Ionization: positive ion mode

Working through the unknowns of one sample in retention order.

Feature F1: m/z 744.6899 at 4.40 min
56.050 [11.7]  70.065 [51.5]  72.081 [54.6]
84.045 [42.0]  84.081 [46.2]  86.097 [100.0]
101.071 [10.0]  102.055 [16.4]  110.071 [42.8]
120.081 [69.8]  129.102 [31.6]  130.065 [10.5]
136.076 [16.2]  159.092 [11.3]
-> Small ions: 159.092 C10H11N2+, 130.065 C9H8N+, 129.102 C6H13N2O+, 120.081 C8H10N+, 110.071 C5H8N3+, 102.055 C4H8NO2+, 101.071 C4H9N2O+, 86.097 C5H12N+, 84.081 C5H10N+, 84.045 C4H6NO+, 72.081 C4H10N+, 70.065 C4H8N+, 56.050 C3H6N+. Commonly read as 120.081 (phenylalanine immonium), 110.071 (histidine immonium), 86.097 (leucine or isoleucine immonium), though other structures fit. Formula: undetermined. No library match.

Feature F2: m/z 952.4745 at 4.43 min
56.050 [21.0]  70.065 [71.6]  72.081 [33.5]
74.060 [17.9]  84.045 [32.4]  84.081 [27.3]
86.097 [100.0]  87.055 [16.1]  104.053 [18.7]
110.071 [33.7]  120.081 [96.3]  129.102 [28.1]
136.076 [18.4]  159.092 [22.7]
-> Small ions: 159.092 C10H11N2+, 136.076 C8H10NO+, 129.102 C6H13N2O+, 120.081 C8H10N+, 110.071 C5H8N3+, 87.055 C3H7N2O+, 86.097 C5H12N+, 84.081 C5H10N+, 84.045 C4H6NO+, 74.060 C3H8NO+, 72.081 C4H10N+, 70.065 C4H8N+, 56.050 C3H6N+. Commonly read as 159.092 (tryptophan immonium), 136.076 (tyrosine immonium), 120.081 (phenylalanine immonium), though other structures fit. Formula: undetermined. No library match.

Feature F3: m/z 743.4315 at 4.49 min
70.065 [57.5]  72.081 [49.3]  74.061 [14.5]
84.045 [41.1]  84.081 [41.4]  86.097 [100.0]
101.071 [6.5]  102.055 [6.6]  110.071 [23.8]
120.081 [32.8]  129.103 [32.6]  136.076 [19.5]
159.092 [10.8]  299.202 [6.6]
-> Small ions: 159.092 C10H11N2+, 136.076 C8H10NO+, 129.103 C6H13N2O+, 120.081 C8H10N+, 110.071 C5H8N3+, 102.055 C4H8NO2+, 101.071 C4H9N2O+, 86.097 C5H12N+, 84.081 C5H10N+, 84.045 C4H6NO+, 74.061 C3H8NO+, 72.081 C4H10N+, 70.065 C4H8N+. Commonly read as 136.076 (tyrosine immonium), 120.081 (phenylalanine immonium), 110.071 (histidine immonium), though other structures fit. Formula: undetermined. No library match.

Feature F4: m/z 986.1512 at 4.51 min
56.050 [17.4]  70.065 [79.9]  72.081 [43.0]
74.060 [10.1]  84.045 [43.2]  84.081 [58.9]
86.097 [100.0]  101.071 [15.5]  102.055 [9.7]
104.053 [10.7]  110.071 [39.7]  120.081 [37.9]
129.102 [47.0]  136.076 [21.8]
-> Small ions: 136.076 C8H10NO+, 129.102 C6H13N2O+, 120.081 C8H10N+, 110.071 C5H8N3+, 102.055 C4H8NO2+, 101.071 C4H9N2O+, 86.097 C5H12N+, 84.081 C5H10N+, 84.045 C4H6NO+, 74.060 C3H8NO+, 72.081 C4H10N+, 70.065 C4H8N+, 56.050 C3H6N+. Commonly read as 136.076 (tyrosine immonium), 120.081 (phenylalanine immonium), 110.071 (histidine immonium), though other structures fit. Formula: undetermined. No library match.

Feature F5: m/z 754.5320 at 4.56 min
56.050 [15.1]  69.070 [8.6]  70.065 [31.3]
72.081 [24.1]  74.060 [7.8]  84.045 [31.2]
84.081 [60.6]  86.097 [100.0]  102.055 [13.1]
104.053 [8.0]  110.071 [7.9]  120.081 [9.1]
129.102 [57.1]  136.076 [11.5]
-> Small ions: 136.076 C8H10NO+, 129.102 C6H13N2O+, 120.081 C8H10N+, 110.071 C5H8N3+, 102.055 C4H8NO2+, 86.097 C5H12N+, 84.081 C5H10N+, 84.045 C4H6NO+, 74.060 C3H8NO+, 72.081 C4H10N+, 70.065 C4H8N+, 69.070 C5H9+, 56.050 C3H6N+. Commonly read as 86.097 (leucine or isoleucine immonium), 84.081 (lysine or pipecolate immonium), 84.045 (glutamate or glutamine fragment), though other structures fit. Tentative formulas, best first: C39H72N5O9+, score 0.33. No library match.

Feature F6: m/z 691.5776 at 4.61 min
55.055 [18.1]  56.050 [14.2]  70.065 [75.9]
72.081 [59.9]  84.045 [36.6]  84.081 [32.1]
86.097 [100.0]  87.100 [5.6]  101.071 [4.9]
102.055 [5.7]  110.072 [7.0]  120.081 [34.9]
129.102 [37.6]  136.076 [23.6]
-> Tentative formulas, best first: C45H75N2O3+, score 0.68. If right, neutral C45H74N2O3, [M+H]+. If C45H75N2O3+: fragments: 136.076 C8H10NO+, 129.102 C6H13N2O+, 120.081 C8H10N+, 102.055 C4H8NO2+, 101.071 C4H9N2O+, 86.097 C5H12N+, 84.081 C5H10N+, 84.045 C4H6NO+, 72.081 C4H10N+, 70.065 C4H8N+, 56.050 C3H6N+, 55.055 C4H7+. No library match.

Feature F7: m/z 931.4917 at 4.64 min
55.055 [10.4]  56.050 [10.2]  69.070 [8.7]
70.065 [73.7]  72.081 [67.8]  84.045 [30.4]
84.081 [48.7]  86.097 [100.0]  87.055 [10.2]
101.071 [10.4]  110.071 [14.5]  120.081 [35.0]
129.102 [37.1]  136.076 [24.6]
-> Small ions: 136.076 C8H10NO+, 129.102 C6H13N2O+, 120.081 C8H10N+, 110.071 C5H8N3+, 101.071 C4H9N2O+, 87.055 C3H7N2O+, 86.097 C5H12N+, 84.081 C5H10N+, 84.045 C4H6NO+, 72.081 C4H10N+, 70.065 C4H8N+, 69.070 C5H9+, 56.050 C3H6N+, 55.055 C4H7+. Commonly read as 136.076 (tyrosine immonium), 120.081 (phenylalanine immonium), 86.097 (leucine or isoleucine immonium), though other structures fit. Formula: undetermined. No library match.

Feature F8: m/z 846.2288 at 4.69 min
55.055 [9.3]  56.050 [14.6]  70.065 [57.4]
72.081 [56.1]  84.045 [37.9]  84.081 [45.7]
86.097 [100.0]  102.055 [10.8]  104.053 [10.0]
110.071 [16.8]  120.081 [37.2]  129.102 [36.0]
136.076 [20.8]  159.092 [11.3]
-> Small ions: 159.092 C10H11N2+, 136.076 C8H10NO+, 129.102 C6H13N2O+, 120.081 C8H10N+, 110.071 C5H8N3+, 102.055 C4H8NO2+, 86.097 C5H12N+, 84.081 C5H10N+, 84.045 C4H6NO+, 72.081 C4H10N+, 70.065 C4H8N+, 56.050 C3H6N+, 55.055 C4H7+. Commonly read as 136.076 (tyrosine immonium), 120.081 (phenylalanine immonium), 110.071 (histidine immonium), though other structures fit. Formula: undetermined. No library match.

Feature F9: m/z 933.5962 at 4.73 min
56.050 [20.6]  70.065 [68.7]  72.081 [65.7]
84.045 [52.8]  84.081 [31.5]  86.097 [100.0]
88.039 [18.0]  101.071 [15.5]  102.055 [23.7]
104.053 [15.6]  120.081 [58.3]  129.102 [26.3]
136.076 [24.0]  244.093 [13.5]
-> Small ions: 136.076 C8H10NO+, 129.102 C6H13N2O+, 120.081 C8H10N+, 102.055 C4H8NO2+, 101.071 C4H9N2O+, 88.039 C3H6NO2+, 86.097 C5H12N+, 84.081 C5H10N+, 84.045 C4H6NO+, 72.081 C4H10N+, 70.065 C4H8N+, 56.050 C3H6N+. Commonly read as 136.076 (tyrosine immonium), 120.081 (phenylalanine immonium), 86.097 (leucine or isoleucine immonium), though other structures fit. Formula: undetermined. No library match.

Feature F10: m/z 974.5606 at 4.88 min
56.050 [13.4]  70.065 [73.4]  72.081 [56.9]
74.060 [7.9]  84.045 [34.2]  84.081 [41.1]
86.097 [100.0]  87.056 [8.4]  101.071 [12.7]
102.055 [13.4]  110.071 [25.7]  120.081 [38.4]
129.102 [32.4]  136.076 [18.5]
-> Small ions: 136.076 C8H10NO+, 129.102 C6H13N2O+, 120.081 C8H10N+, 110.071 C5H8N3+, 102.055 C4H8NO2+, 101.071 C4H9N2O+, 87.056 C3H7N2O+, 86.097 C5H12N+, 84.081 C5H10N+, 84.045 C4H6NO+, 74.060 C3H8NO+, 72.081 C4H10N+, 70.065 C4H8N+, 56.050 C3H6N+. Commonly read as 136.076 (tyrosine immonium), 120.081 (phenylalanine immonium), 110.071 (histidine immonium), though other structures fit. Formula: undetermined. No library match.

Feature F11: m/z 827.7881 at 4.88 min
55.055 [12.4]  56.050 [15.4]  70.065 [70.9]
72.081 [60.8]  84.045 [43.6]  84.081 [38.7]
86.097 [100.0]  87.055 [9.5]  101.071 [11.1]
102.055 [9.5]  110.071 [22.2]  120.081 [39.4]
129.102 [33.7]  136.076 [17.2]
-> Small ions: 136.076 C8H10NO+, 129.102 C6H13N2O+, 120.081 C8H10N+, 110.071 C5H8N3+, 102.055 C4H8NO2+, 101.071 C4H9N2O+, 87.055 C3H7N2O+, 86.097 C5H12N+, 84.081 C5H10N+, 84.045 C4H6NO+, 72.081 C4H10N+, 70.065 C4H8N+, 56.050 C3H6N+, 55.055 C4H7+. Commonly read as 136.076 (tyrosine immonium), 120.081 (phenylalanine immonium), 110.071 (histidine immonium), though other structures fit. Formula: undetermined. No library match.

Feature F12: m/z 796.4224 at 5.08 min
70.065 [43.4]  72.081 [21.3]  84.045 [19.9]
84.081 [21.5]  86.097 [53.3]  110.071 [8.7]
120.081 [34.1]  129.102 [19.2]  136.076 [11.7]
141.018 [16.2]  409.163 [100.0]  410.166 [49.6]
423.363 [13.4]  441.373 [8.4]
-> Small ions: 136.076 C8H10NO+, 129.102 C6H13N2O+, 120.081 C8H10N+, 110.071 C5H8N3+, 86.097 C5H12N+, 84.081 C5H10N+, 84.045 C4H6NO+, 72.081 C4H10N+, 70.065 C4H8N+. Commonly read as 120.081 (phenylalanine immonium), 86.097 (leucine or isoleucine immonium), 84.081 (lysine or pipecolate immonium), though other structures fit. Formula: undetermined. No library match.

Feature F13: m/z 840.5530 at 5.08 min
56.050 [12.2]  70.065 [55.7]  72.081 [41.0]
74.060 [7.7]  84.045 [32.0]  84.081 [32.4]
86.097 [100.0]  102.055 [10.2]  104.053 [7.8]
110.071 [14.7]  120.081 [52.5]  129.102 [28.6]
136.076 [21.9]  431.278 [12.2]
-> Small ions: 136.076 C8H10NO+, 129.102 C6H13N2O+, 120.081 C8H10N+, 110.071 C5H8N3+, 102.055 C4H8NO2+, 86.097 C5H12N+, 84.081 C5H10N+, 84.045 C4H6NO+, 74.060 C3H8NO+, 72.081 C4H10N+, 70.065 C4H8N+, 56.050 C3H6N+. Commonly read as 136.076 (tyrosine immonium), 120.081 (phenylalanine immonium), 86.097 (leucine or isoleucine immonium), though other structures fit. Formula: undetermined. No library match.

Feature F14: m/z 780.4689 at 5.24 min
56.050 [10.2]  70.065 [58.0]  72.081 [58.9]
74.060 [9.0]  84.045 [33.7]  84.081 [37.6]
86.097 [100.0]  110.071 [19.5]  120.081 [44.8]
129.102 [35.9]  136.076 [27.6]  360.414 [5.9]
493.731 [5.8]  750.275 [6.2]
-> Small ions: 136.076 C8H10NO+, 129.102 C6H13N2O+, 120.081 C8H10N+, 110.071 C5H8N3+, 86.097 C5H12N+, 84.081 C5H10N+, 84.045 C4H6NO+, 74.060 C3H8NO+, 72.081 C4H10N+, 70.065 C4H8N+, 56.050 C3H6N+. Commonly read as 136.076 (tyrosine immonium), 120.081 (phenylalanine immonium), 110.071 (histidine immonium), though other structures fit. Formula: undetermined. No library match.

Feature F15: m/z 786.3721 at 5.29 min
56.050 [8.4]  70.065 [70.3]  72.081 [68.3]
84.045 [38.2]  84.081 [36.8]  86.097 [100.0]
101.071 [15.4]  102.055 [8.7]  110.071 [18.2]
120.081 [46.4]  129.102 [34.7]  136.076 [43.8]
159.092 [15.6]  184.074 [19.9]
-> Small ions: 159.092 C10H11N2+, 136.076 C8H10NO+, 129.102 C6H13N2O+, 120.081 C8H10N+, 110.071 C5H8N3+, 102.055 C4H8NO2+, 101.071 C4H9N2O+, 86.097 C5H12N+, 84.081 C5H10N+, 84.045 C4H6NO+, 72.081 C4H10N+, 70.065 C4H8N+, 56.050 C3H6N+. Commonly read as 159.092 (tryptophan immonium), 136.076 (tyrosine immonium), 120.081 (phenylalanine immonium), though other structures fit. Formula: undetermined. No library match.

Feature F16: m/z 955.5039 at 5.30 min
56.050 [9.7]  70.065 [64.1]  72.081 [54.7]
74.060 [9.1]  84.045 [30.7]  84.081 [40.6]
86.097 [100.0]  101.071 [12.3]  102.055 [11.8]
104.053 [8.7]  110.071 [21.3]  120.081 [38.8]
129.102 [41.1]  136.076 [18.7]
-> Small ions: 136.076 C8H10NO+, 129.102 C6H13N2O+, 120.081 C8H10N+, 110.071 C5H8N3+, 102.055 C4H8NO2+, 101.071 C4H9N2O+, 86.097 C5H12N+, 84.081 C5H10N+, 84.045 C4H6NO+, 74.060 C3H8NO+, 72.081 C4H10N+, 70.065 C4H8N+, 56.050 C3H6N+. Commonly read as 136.076 (tyrosine immonium), 120.081 (phenylalanine immonium), 110.071 (histidine immonium), though other structures fit. Formula: undetermined. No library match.

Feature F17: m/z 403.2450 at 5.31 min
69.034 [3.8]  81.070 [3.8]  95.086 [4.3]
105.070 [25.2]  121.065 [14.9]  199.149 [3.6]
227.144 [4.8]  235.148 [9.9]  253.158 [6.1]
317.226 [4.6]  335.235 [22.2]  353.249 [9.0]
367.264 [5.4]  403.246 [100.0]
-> Small ions: 105.070 C8H9+, 95.086 C7H11+, 81.070 C6H9+, 69.034 C4H5O+. Formula: undetermined. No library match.

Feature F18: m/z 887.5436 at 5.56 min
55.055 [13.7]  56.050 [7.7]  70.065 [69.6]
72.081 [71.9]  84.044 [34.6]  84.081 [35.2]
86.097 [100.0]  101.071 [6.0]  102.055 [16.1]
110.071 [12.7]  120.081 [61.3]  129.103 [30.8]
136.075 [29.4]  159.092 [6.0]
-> Small ions: 159.092 C10H11N2+, 129.103 C6H13N2O+, 120.081 C8H10N+, 110.071 C5H8N3+, 102.055 C4H8NO2+, 101.071 C4H9N2O+, 86.097 C5H12N+, 84.081 C5H10N+, 84.044 C4H6NO+, 72.081 C4H10N+, 70.065 C4H8N+, 56.050 C3H6N+, 55.055 C4H7+. Commonly read as 120.081 (phenylalanine immonium), 86.097 (leucine or isoleucine immonium), 84.081 (lysine or pipecolate immonium), though other structures fit. Formula: undetermined. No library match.

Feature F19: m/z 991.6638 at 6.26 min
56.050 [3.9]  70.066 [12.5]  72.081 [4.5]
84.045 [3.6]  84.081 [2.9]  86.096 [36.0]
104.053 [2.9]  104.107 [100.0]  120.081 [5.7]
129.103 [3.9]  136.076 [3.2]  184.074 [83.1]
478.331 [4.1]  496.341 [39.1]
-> Small ions: 120.081 C8H10N+, 104.107 C5H14NO+, 86.096 C5H12N+, 70.066 C4H8N+. Commonly read as 104.107 (choline), though other structures fit. Formula: undetermined. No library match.

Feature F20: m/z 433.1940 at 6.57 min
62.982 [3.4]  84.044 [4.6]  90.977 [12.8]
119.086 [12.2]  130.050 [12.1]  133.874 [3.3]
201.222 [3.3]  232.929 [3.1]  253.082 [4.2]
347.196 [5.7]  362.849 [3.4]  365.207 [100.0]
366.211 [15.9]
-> Small ions: 130.050 C5H8NO3+, 119.086 C9H11+. Formula: undetermined. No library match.

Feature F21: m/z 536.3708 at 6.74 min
86.097 [11.9][C5H12N+]  104.107 [86.5][C5H14NO+]  136.079 [5.3]
184.074 [100.0][C5H15NO4P+]
-> Probably LPC 19:1, C27H54NO7P, as [M+H]+.

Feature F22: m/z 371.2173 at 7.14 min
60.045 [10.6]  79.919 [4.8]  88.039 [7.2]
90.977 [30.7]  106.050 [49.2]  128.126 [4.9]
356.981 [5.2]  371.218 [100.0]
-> Small ions: 106.050 C3H8NO3+, 88.039 C3H6NO2+, 60.045 C2H6NO+. Formula: undetermined. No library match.
